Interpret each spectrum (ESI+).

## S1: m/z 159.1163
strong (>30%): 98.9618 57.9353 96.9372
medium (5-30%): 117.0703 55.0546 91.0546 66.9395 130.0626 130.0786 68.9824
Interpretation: Tentative composition C12H15+. The call may need more than this one scan. Much of the strong signal is not assigned to this ion.

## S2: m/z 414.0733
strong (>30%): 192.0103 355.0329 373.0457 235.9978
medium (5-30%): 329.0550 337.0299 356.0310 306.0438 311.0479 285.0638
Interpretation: No confident formula. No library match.

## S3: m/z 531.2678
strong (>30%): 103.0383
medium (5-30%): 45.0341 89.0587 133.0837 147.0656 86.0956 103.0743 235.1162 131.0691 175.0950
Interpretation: By mass alone: 103.0383 C4H7O3+, 86.0956 C5H12N+, 45.0341 C2H5O+. No confident formula. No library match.

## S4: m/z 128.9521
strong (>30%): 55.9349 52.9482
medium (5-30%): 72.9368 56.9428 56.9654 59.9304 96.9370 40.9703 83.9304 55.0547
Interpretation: Reads as inorganic or metal-containing ion. (p = 0.80).

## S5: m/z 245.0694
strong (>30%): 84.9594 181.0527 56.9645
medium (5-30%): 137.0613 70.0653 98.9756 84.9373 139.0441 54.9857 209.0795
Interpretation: Precursor loses CH2O2 + H2O to 181.0527. By mass alone: 70.0653 C4H8N+. Often a marker: 70.0653 (proline immonium); isomers are possible. No confident formula. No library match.

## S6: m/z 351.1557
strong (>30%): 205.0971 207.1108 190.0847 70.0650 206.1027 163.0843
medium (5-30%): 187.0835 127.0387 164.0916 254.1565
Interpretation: Precursor loses C6H10O4 to 205.0971. By mass alone: 164.0916 C6H14NO4+, 127.0387 C6H7O3+, 70.0650 C4H8N+. Often a marker: 70.0650 (proline immonium); isomers are possible. No confident formula. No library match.

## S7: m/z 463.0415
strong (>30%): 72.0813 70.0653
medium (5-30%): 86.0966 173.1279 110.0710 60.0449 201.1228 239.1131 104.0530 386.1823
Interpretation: By mass alone: 173.1279 C8H17N2O2+, 110.0710 C5H8N3+, 86.0966 C5H12N+, 70.0653 C4H8N+, 60.0449 C2H6NO+. Often a marker: 110.0710 (histidine immonium), 86.0966 (leucine or isoleucine immonium), 70.0653 (proline immonium); isomers are possible. No confident formula. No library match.

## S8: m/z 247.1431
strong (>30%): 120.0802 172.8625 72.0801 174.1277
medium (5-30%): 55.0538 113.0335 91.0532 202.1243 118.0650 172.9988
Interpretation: By mass alone: 174.1277 C12H16N+, 120.0802 C8H10N+, 118.0650 C8H8N+, 72.0801 C4H10N+, 55.0538 C4H7+. Often a marker: 120.0802 (phenylalanine immonium); isomers are possible. No confident formula. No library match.

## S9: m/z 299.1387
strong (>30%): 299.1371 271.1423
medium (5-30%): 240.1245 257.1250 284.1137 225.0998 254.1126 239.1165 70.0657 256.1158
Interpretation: Tentative composition C17H19N2O3+.

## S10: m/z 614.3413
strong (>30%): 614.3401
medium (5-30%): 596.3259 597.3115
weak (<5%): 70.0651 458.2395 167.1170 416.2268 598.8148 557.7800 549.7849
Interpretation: By mass alone: 70.0651 C4H8N+. Often a marker: 70.0651 (proline immonium); isomers are possible. No confident formula. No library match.

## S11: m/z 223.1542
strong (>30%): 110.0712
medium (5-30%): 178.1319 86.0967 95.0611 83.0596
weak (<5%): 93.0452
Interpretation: Tentatively 2-amino-N-cyclopentyl-3-(1H-imidazol-5-yl)propanamide, NC(Cc1cnc[nH]1)C(=O)NC1CCCC1 or a related isomer (C11H18N4O, [M+H]+). Likely class: Carboxylic acids and derivatives. (p = 0.52).
Fragment ions: 83.0596: C4H7N2+; 86.0967: C5H12N+; 93.0452: C5H5N2+; 95.0611: C5H7N2+; 110.0712: C5H8N3+
Structure candidates for C11H18N4O [M+H]+, most likely first: 2-amino-N-cyclopentyl-3-(1H-imidazol-5-yl)propanamide, NC(Cc1cnc[nH]1)C(=O)NC1CCCC1 22%; 2-(cyclopentylamino)-3-(1H-imidazol-5-yl)propanamide, NC(=O)C(Cc1cnc[nH]1)NC1CCCC1 11%; 2-amino-3-(1H-imidazol-5-yl)-1-piperidin-1-ylpropan-1-one, NC(Cc1cnc[nH]1)C(=O)N1CCCCC1 5%; other 62%

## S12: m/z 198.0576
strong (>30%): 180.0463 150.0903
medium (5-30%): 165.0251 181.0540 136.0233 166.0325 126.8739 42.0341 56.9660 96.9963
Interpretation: Tentative composition C9H12NO2S+. The call may need more than this one scan.

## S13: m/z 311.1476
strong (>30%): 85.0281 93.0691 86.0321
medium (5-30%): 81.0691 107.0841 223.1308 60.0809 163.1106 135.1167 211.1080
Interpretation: Tentative composition C16H23O6+. (p = 0.59).
Fragment ions: 81.0691: C6H9+; 85.0281: C4H5O2+; 93.0691: C7H9+; 135.1167: C10H15+; 163.1106: C11H15O+

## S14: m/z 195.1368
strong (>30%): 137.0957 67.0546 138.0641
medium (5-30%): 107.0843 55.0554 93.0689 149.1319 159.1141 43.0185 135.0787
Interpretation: Precursor loses CH2O2 to 149.1319. By mass alone: 149.1319 C11H17+, 137.0957 C9H13O+, 67.0546 C5H7+. No confident formula. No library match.

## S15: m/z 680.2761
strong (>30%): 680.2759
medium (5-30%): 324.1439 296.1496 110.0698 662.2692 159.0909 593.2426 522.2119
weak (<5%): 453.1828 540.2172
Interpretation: By mass alone: 159.0909 C10H11N2+. Often a marker: 159.0909 (tryptophan immonium); isomers are possible. Formula candidates: C33H43N3NaO11+ 0.21. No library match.

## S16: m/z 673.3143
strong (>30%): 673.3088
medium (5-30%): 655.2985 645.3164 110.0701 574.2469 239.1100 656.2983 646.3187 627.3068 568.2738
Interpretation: Precursor loses CH2O2 to 627.3068. No confident formula. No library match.

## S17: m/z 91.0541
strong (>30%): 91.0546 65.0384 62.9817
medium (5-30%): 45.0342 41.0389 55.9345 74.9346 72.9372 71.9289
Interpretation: Tentative composition C7H7+. The call may need more than this one scan.

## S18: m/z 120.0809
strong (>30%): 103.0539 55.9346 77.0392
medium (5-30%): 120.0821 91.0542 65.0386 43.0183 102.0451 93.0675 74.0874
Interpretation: Tentative composition C8H10N+. Another ion of the same compound would help confirm this. (p = 0.53).
Fragment ions: 65.0386: C5H5+ (loss of C3H5N); 77.0392: C6H5+ (loss of C2H5N); 91.0542: C7H7+ (loss of CH3N); 103.0539: C8H7+ (loss of NH3)

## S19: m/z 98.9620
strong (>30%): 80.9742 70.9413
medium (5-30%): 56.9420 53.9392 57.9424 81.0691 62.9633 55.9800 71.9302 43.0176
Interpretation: Reads as inorganic or metal-containing ion. (p = 0.80).

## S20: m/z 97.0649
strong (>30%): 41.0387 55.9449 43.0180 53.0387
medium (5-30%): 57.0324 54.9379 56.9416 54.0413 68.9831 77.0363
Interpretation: Ion C6H9O+, likely [M+H]+ of C6H8O; structure open. (p = 0.75).
Fragment ions: 41.0387: C3H5+ (loss of C3H4O); 43.0180: C2H3O+ (loss of C4H6); 53.0387: C4H5+ (loss of C2H4O); 57.0324: C3H5O+ (loss of C3H4)

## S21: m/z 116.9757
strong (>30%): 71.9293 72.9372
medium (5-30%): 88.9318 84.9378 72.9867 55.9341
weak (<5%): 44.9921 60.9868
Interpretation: Reads as inorganic or metal-containing ion. (p = 0.80).

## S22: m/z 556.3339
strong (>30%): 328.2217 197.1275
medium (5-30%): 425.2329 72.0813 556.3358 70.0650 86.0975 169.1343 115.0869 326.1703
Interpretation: Ion C26H46N5O8+, likely [M+H]+ of C26H45N5O8; structure open. (p = 0.79).
Fragment ions: 70.0650: C4H8N+; 72.0813: C4H10N+; 115.0869: C5H11N2O+; 197.1275: C10H17N2O2+; 326.1703: C15H24N3O5+; 328.2217: C16H30N3O4+; 556.3358: C26H46N5O8+ precursor
Structure candidates for C26H45N5O8 [M+H]+, most likely first: CC(C)CC(NC(=O)C(NC(=O)C1CCCN1C(=O)C(CCC(=O)O)NC(=O)C(N)C(C)C)C(C)C)C(=O)O (in silico) 11%; CCC(C)C(NC(=O)C1CCCN1C(=O)C(N)C(C)C)C(=O)NC(CC(C)C)C(=O)NC(CC(=O)O)C(=O)O 5%; other 84%

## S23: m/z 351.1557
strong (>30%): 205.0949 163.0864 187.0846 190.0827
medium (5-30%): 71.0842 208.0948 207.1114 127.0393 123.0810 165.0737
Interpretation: By mass alone: 127.0393 C6H7O3+. No confident formula. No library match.

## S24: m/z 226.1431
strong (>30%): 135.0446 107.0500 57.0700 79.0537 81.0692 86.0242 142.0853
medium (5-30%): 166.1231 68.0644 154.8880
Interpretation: Tentative composition C12H20NO3+.

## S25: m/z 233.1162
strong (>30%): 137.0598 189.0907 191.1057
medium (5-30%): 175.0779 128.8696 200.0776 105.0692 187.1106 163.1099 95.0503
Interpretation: Tentative composition C14H17O3+. (p = 0.71).
Fragment ions: 105.0692: C8H9+; 137.0598: C8H9O2+ (loss of C6H8O); 187.1106: C13H15O+ (loss of CH2O2); 189.0907: C12H13O2+ (loss of C2H4O); 191.1057: C12H15O2+ (loss of C2H2O)

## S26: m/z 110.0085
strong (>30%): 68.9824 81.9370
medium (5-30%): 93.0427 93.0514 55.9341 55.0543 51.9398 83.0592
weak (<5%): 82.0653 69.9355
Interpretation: Reads as inorganic or metal-containing ion. (p = 0.80).

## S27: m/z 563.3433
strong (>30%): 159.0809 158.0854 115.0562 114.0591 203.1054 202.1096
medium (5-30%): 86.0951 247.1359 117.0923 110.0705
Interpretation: By mass alone: 110.0705 C5H8N3+. No confident formula. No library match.

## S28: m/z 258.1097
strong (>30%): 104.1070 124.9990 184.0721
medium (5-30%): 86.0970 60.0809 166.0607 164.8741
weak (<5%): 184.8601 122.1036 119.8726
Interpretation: By mass alone: 104.1070 C5H14NO+, 60.0809 C3H10N+. Often a marker: 104.1070 (choline); isomers are possible. No confident formula. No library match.

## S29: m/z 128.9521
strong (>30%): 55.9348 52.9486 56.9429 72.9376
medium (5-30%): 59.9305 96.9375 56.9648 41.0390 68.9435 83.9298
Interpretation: Reads as inorganic or metal-containing ion. (p = 0.80).

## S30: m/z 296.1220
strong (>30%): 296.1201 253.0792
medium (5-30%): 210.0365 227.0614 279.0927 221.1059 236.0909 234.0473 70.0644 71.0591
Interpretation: Formula candidates: C17H18N3S+ 0.60. If right, neutral C17H17N3S, [M+H]+. Assuming C17H18N3S+: fragment formulas: 253.0792 C15H13N2S+, 221.1059 C15H13N2+, 210.0365 C13H8NS+, 70.0644 C4H8N+. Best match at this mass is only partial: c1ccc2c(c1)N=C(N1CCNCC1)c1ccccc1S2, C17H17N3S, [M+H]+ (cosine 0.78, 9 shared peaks).

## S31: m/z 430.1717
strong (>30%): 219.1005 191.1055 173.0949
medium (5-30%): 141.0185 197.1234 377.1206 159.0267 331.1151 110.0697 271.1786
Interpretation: Ion C19H28NO10+, likely [M+NH4]+ of C19H24O10; structure open. A better scan would help confirm this. (p = 0.90).
Fragment ions: 141.0185: C6H5O4+; 173.0949: C12H13O+; 191.1055: C12H15O2+; 219.1005: C13H15O3+
Structure candidates for C19H24O10 [M+NH4]+, most likely first: CC(Cc1ccc(C(C)C(=O)OC2OC(C(=O)O)C(O)C(O)C2O)cc1)C(=O)O 28%; CC(Cc1ccc(C(C)C(=O)O)cc1)C(=O)OC1OC(C(=O)O)C(O)C(O)C1O (in silico) 3%; other 69%

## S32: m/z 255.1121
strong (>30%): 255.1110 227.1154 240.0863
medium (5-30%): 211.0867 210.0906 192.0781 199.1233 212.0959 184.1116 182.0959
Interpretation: Tentative composition C15H15N2O2+.

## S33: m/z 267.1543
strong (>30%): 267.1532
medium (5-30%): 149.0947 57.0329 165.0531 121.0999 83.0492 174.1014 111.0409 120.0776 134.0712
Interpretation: By mass alone: 83.0492 C5H7O+, 57.0329 C3H5O+. No confident formula. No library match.

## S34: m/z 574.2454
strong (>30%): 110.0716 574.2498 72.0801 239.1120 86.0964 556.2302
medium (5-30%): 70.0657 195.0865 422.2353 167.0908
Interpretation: By mass alone: 86.0964 C5H12N+, 72.0801 C4H10N+. Often a marker: 86.0964 (leucine or isoleucine immonium); isomers are possible. No confident formula. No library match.

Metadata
Species: Homo sapiens
Instrument: 6545 Q-TOF LC/MS
Study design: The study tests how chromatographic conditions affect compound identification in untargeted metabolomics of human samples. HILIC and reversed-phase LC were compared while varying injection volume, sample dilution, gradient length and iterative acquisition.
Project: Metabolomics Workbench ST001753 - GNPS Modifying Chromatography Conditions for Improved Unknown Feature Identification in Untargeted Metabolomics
Keywords: GNPS
Accession: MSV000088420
